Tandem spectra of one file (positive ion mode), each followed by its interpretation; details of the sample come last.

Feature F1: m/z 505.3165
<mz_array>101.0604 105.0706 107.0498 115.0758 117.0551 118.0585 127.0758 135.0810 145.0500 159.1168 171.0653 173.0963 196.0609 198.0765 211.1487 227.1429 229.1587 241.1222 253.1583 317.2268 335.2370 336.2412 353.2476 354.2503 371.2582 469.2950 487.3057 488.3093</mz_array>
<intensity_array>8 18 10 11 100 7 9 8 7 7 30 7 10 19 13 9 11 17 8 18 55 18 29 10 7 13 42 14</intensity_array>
<label>"C5H9O2+" "C8H9+" "C7H7O+" "C6H11O2+" "C5H9O3+" "" "C7H11O2+" "C9H11O+" "C6H9O4+" "C12H15+" "C8H11O4+" "C12H13O+" "" "" "C16H19+" "C16H19O+" "C16H21O+" "C16H17O2+" "C18H21O+" "" "" "" "C24H33O2+ (loss of C5H12O5)" "" "C24H35O3+ (loss of C5H10O4)" "C29H41O5+ (loss of 2 H2O)" "C29H43O6+ (loss of H2O)" ""</label>
Annotation: Best ion formula, uncertain: C29H45O7+. This ion alone may not settle the call. Estimated probability 0.65. Observed at 9.9 min.

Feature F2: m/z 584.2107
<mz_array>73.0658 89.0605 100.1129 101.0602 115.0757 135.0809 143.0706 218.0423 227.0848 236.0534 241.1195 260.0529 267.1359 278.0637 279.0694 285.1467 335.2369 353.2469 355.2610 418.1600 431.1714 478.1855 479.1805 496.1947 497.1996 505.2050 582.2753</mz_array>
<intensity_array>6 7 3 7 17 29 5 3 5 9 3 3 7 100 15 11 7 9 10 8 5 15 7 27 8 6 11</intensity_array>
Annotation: Low-mass fragments fit 89.0605 C4H9O2+, 73.0658 C4H9O+. Observed at 9.9 min.

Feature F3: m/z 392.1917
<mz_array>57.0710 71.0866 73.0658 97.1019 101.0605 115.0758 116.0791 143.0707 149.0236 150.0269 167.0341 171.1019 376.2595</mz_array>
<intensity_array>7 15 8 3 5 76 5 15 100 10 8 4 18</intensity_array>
<label>"C4H9+" "C5H11+" "C4H9O+" "" "C5H9O2+" "C6H11O2+" "" "" "C8H5O3+" "" "C8H7O4+" "" ""</label>
Annotation: Likely formula C17H26O9 ([M+NH4]+, ion C17H30NO9+). Estimated probability 0.70. Observed at 9.9 min.

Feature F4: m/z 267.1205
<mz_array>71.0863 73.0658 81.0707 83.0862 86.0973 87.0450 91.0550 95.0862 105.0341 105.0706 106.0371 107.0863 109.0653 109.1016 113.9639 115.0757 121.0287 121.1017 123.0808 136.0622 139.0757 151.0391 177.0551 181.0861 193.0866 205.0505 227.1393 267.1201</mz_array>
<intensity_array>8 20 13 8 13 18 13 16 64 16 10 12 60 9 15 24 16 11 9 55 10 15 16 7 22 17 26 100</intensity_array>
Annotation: Low-mass fragments fit 121.1017 C9H13+, 109.1016 C8H13+, 107.0863 C8H11+, 105.0706 C8H9+, 95.0862 C7H11+, 91.0550 C7H7+, 87.0450 C4H7O2+, 83.0862 C6H11+, 81.0707 C6H9+, 73.0658 C4H9O+, 71.0863 C5H11+. Commonly read as 91.0550 (benzyl or tropylium), though other structures fit. Observed at 9.9 min.

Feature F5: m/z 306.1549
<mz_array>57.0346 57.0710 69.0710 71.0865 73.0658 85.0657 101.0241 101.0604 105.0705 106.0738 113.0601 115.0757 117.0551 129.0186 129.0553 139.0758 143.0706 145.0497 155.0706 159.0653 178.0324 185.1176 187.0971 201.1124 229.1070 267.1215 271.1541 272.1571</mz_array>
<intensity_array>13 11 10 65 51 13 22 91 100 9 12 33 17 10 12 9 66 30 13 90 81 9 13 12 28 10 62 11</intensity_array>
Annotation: Candidate ion formulas, none certain: C13H24NO7+ (score 0.67, explains 86%). If C13H24NO7+: fragment formulas: 229.1070 C11H17O5+, 201.1124 C10H17O4+, 187.0971 C9H15O4+, 185.1176 C10H17O3+, 159.0653 C7H11O4+, 155.0706 C8H11O3+, 145.0497 C6H9O4+, 139.0758 C8H11O2+, 129.0553 C6H9O3+, 129.0186 C5H5O4+, 117.0551 C5H9O3+, 115.0757 C6H11O2+, 113.0601 C6H9O2+, 105.0705 C8H9+, 101.0604 C5H9O2+, 101.0241 C4H5O3+, 85.0657 C5H9O+, 73.0658 C4H9O+, 71.0865 C5H11+, 69.0710 C5H9+, 57.0710 C4H9+, 57.0346 C3H5O+. Observed at 9.9 min.

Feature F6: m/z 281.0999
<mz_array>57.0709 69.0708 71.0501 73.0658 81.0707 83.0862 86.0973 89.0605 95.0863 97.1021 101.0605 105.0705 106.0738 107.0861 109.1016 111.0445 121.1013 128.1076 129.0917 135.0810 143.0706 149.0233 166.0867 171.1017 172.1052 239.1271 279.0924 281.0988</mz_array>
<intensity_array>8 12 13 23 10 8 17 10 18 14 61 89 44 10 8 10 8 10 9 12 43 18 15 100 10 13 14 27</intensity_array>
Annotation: Low-mass fragments fit 121.1013 C9H13+, 109.1016 C8H13+, 107.0861 C8H11+, 105.0705 C8H9+, 101.0605 C5H9O2+, 97.1021 C7H13+, 95.0863 C7H11+, 89.0605 C4H9O2+, 86.0973 C5H12N+, 83.0862 C6H11+, 81.0707 C6H9+, 73.0658 C4H9O+, 71.0501 C4H7O+, 69.0708 C5H9+, 57.0709 C4H9+. Commonly read as 86.0973 (leucine or isoleucine immonium), though other structures fit. Observed at 10.0 min.

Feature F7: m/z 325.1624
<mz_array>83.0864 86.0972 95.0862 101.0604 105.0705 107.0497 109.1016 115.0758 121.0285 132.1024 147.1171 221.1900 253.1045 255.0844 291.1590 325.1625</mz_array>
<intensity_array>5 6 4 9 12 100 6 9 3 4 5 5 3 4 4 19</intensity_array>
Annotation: Low-mass fragments fit 147.1171 C11H15+, 109.1016 C8H13+, 105.0705 C8H9+, 86.0972 C5H12N+. Observed at 10.0 min.

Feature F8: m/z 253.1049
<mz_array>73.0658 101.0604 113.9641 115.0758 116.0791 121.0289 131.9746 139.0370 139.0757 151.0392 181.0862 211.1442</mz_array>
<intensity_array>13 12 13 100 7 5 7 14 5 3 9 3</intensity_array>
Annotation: Low-mass fragments fit 101.0604 C5H9O2+, 73.0658 C4H9O+. Observed at 10.0 min.

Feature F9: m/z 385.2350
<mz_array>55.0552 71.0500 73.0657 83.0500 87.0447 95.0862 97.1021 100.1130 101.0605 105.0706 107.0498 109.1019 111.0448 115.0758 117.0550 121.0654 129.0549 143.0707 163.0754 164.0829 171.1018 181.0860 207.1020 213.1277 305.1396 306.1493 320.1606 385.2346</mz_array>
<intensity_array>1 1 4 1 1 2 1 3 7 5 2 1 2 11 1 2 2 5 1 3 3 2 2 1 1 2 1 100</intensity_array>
<label>"C4H7+" "C4H7O+" "C4H9O+" "C5H7O+" "C4H7O2+" "C7H11+" "C7H13+" "" "C5H9O2+" "C8H9+" "C7H7O+" "C8H13+" "C6H7O2+" "C6H11O2+" "C5H9O3+" "C8H9O+" "C6H9O3+" "" "C10H11O2+" "C10H12O2+•" "C9H15O3+" "C10H13O3+" "C12H15O3+ (loss of C10H19NaO)" "C15H17O+ (loss of C7H17NaO3)" "" "" "" "C22H34NaO4+ precursor"</label>
Annotation: Likely formula C22H34O4 ([M+Na]+, ion C22H34NaO4+). Estimated probability 0.83. Observed at 10.0 min.

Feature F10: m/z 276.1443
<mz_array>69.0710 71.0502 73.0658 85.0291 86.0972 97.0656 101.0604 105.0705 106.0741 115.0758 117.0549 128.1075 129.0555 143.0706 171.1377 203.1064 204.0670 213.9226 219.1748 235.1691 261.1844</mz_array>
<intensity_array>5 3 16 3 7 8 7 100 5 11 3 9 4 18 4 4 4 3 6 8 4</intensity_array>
<label>"C5H9+" "" "C4H9O+" "" "" "C6H9O+ (loss of C6H13NO5)" "C5H9O2+ (loss of C7H13NO4)" "C8H9+ (loss of C4H13NO6)" "" "C6H11O2+ (loss of C6H11NO4)" "" "" "C6H9O3+ (loss of C6H13NO3)" "" "C10H19O2+ (loss of C2H3NO4)" "" "" "" "" "" ""</label>
Annotation: Likely formula C12H18O6 ([M+NH4]+, ion C12H22NO6+). Estimated probability 0.80. Observed at 10.0 min.

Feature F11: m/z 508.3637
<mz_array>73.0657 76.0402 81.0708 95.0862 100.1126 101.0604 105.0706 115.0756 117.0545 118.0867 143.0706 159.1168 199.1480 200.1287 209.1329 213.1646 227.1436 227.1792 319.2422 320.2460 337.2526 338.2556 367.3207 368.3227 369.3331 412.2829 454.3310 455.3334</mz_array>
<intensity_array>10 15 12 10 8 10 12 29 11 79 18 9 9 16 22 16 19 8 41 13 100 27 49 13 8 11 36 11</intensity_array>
<label>"C4H9O+" "C2H6NO2+" "C6H9+" "C7H11+" "C6H14N+" "C5H9O2+" "C8H9+" "C6H11O2+" "C5H9O3+" "C5H12NO2+" "" "C12H15+" "C15H19+" "C10H18NO3+" "C16H17+" "C16H21+" "C16H19O+" "C17H23+" "" "" "" "" "C23H43O3+ (loss of C6H7NO3)" "" "" "C23H40O6+•" "" ""</label>
Annotation: Composition C29H50NO6+; not identified further. Likely class: Steroids and steroid derivatives. Estimated probability 1.00. Observed at 10.1 min.

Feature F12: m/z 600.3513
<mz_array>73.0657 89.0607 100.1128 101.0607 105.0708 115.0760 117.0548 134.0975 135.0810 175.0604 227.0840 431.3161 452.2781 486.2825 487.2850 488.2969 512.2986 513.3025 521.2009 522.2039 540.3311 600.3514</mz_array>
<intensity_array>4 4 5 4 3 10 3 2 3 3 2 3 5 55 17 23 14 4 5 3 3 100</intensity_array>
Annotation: Low-mass fragments fit 117.0548 C5H9O3+, 105.0708 C8H9+, 101.0607 C5H9O2+, 100.1128 C6H14N+, 89.0607 C4H9O2+, 73.0657 C4H9O+. Candidate ion formulas, none certain: C27H55NO11P+ (score 0.18, explains 92%). Observed at 10.1 min.

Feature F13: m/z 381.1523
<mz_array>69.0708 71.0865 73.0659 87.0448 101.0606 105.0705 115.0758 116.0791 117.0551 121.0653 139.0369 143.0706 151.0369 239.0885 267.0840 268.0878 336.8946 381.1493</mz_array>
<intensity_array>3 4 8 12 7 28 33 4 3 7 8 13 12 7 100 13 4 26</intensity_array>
<label>"" "C5H11+" "C4H9O+" "C4H7O2+" "C5H9O2+" "C8H9+" "C6H11O2+" "" "" "C8H9O+" "C5H8NaO3+" "" "C6H8NaO3+" "C10H16NaO5+ (loss of C7H10O3)" "C11H16NaO6+ (loss of C6H10O2)" "" "" "C17H26NaO8+ precursor"</label>
Annotation: Best ion formula, uncertain: C17H26NaO8+. Estimated probability 0.56. Observed at 10.2 min.

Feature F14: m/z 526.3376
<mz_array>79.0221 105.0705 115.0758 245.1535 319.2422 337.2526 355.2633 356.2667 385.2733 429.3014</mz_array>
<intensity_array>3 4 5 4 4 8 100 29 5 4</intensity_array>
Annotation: Composition C28H48NO8+; not identified further. Some main peaks are unassigned, so the spectrum may be mixed. Observed at 10.2 min.

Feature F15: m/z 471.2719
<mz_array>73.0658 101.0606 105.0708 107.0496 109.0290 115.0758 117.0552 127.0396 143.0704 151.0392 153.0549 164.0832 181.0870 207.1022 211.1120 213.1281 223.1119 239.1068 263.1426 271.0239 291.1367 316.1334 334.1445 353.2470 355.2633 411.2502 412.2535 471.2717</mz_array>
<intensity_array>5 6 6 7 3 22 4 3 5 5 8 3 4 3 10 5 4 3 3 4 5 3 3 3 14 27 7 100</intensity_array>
<label>"C4H9O+" "C5H9O2+" "C8H9+" "C7H7O+" "C6H5O2+" "C6H11O2+" "C5H9O3+" "C6H7O3+" "" "C8H7O3+" "C8H9O3+" "C10H12O2+•" "C10H13O3+" "C12H15O3+" "C15H15O+" "C15H17O+" "C16H15O+" "C16H15O2+" "C17H20NaO+" "" "" "" "" "" "" "C24H36NaO4+ (loss of C2H4O2)" "" "C26H40NaO6+ precursor"</label>
Annotation: Likely formula C26H40O6 ([M+Na]+, ion C26H40NaO6+). Estimated probability 0.74. Observed at 10.2 min.

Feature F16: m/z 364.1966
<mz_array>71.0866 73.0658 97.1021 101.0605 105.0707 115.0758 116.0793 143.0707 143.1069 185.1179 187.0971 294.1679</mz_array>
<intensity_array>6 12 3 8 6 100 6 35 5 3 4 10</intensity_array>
<label>"C5H11+" "C4H9O+" "" "C5H9O2+" "C8H9+" "C6H11O2+" "" "" "C8H15O2+" "" "" ""</label>
Annotation: Likely formula C16H26O8 ([M+NH4]+, ion C16H30NO8+). Estimated probability 0.79. Observed at 10.2 min.

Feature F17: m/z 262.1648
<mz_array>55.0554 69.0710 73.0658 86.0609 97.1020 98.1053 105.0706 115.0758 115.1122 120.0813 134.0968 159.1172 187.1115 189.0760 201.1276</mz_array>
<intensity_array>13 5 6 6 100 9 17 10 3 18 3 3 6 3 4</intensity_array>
<label>"C4H7+" "C5H9+ (loss of C7H15NO5)" "C4H9O+ (loss of C8H15NO4)" "" "C7H13+ (loss of C5H11NO5)" "" "C8H9+ (loss of C4H15NO5)" "C6H11O2+ (loss of C6H13NO3)" "" "" "" "" "" "" ""</label>
Annotation: Likely formula C12H20O5 ([M+NH4]+, ion C12H24NO5+). Estimated probability 0.86. Observed at 10.2 min.

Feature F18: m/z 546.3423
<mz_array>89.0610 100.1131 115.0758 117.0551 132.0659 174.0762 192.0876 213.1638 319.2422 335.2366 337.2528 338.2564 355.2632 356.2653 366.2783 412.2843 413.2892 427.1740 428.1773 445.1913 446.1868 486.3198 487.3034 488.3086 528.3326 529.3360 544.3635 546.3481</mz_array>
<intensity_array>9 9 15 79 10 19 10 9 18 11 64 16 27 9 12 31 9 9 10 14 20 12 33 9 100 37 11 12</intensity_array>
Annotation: Mass differences fit H2O to 528.3326, C6H12O6 to 366.2783. Low-mass fragments fit 132.0659 C5H10NO3+, 117.0551 C5H9O3+, 100.1131 C6H14N+, 89.0610 C4H9O2+. Candidate ion formulas, none certain: C26H53KNO8+ (score 0.19, explains 79%). Observed at 10.2 min.

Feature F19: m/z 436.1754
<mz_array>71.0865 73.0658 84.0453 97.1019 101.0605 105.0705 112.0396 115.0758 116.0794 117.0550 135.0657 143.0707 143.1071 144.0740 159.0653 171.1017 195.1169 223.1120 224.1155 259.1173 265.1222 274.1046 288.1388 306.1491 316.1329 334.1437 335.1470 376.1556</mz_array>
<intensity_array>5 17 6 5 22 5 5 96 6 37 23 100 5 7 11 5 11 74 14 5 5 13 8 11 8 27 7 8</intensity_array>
<label>"C5H11+" "C4H9O+" "C4H6NO+" "C7H13+" "C5H9O2+" "C8H9+" "C5H6NO2+" "C6H11O2+" "" "C5H9O3+" "C5H11O4+" "" "C8H15O2+" "" "C7H11O4+" "C9H15O3+" "C15H15+" "C16H15O+" "" "" "" "C13H17NNaO4+ (loss of C10H10O2)" "" "" "" "" "" ""</label>
Annotation: Best ion formula, uncertain: C23H27NNaO6+. This scan alone may not settle the call. Estimated probability 0.59. Observed at 10.2 min.

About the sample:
Sample origin: Fusarium fujikuroi
Mass spectrometer: Q Exactive
Study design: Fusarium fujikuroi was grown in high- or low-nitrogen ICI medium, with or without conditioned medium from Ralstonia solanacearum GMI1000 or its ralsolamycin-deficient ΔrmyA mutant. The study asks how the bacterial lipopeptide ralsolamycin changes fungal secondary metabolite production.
Run details: material: culture extract; medium: high-nitrogen ICI medium (60 mM NH4NO3); treatment: conditioned medium of R. solanacearum ΔrmyA mutant (no ralsolamycin)
Data set: Fusarium
MassIVE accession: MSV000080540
